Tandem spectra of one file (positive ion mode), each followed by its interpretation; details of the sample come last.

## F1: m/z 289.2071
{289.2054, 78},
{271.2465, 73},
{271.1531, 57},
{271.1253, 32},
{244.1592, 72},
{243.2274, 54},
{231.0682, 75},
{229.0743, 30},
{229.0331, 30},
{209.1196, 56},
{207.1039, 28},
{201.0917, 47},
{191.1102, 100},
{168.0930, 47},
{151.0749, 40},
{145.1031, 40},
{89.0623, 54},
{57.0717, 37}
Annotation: Low-mass fragments fit 57.0717 C4H9+. Elutes at 798 s.

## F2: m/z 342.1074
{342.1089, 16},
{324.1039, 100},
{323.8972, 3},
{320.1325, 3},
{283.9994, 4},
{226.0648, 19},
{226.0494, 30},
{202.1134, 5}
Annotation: Candidate ion formulas, none certain: C15H21NO6P+ (score 0.12, explains 69%). Elutes at 801 s.

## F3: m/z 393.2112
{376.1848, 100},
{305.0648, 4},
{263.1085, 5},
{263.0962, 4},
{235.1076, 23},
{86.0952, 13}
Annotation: Neutral losses: NH3 to 376.1848. Low-mass fragments fit 86.0952 C5H12N+. Candidate ion formulas, none certain: C19H29N4O5+ (score 0.31, explains 89%). Elutes at 802 s.

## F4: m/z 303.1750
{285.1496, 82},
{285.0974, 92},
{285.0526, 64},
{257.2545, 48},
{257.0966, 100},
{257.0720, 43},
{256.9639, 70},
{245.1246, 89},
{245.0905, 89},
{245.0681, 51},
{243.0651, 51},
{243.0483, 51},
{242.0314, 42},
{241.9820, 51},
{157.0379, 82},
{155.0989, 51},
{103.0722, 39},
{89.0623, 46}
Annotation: Unassigned. Elutes at 806 s.

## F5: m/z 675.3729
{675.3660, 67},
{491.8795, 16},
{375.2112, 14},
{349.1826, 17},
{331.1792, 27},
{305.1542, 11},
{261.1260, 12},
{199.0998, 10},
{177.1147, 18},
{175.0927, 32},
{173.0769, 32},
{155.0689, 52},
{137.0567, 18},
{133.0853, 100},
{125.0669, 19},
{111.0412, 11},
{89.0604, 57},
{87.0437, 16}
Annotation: Low-mass fragments fit 89.0604 C4H9O2+, 87.0437 C4H7O2+. Possible markers: 89.0604 (polyethylene glycol unit). Elutes at 808 s.

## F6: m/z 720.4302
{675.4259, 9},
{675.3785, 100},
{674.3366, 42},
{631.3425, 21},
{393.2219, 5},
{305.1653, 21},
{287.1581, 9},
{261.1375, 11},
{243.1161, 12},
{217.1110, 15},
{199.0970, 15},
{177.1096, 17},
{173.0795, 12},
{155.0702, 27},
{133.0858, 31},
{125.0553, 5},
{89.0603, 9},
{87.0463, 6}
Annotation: Neutral losses: C2H7N to 675.3785. Low-mass fragments fit 89.0603 C4H9O2+. Elutes at 809 s.

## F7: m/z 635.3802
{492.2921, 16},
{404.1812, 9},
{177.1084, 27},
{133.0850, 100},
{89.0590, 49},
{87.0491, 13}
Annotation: [M+H]+ of C28H58O15, probably HO-PEG14-OH, OCCOCCOCCOCCOCCOCCOCCOCCOCCOCCOCCOCCOCCOCCO. This scan alone may not settle the call. Elutes at 810 s.
Peaks: 89.0590 C4H9O2+; 133.0850 C6H13O3+
Candidates for C28H58O15 [M+H]+, with the chance of each: HO-PEG14-OH, OCCOCCOCCOCCOCCOCCOCCOCCOCCOCCOCCOCCOCCOCCO: 0.76; something else: 0.24

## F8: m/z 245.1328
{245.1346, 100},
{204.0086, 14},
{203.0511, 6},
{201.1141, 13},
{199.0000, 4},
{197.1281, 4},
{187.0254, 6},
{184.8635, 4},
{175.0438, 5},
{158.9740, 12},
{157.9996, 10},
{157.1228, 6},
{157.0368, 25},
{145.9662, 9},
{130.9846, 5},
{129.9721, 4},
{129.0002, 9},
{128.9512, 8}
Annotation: Neutral losses: CH4S to 197.1281. Elutes at 813 s.

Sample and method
Acquired on: TripleTOF 5600
Run type: blank
Method: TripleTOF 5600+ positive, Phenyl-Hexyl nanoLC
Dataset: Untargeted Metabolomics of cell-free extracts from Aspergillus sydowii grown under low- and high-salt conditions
Keywords: untargeted metabolomics, exometabolome, aspergillus
Repository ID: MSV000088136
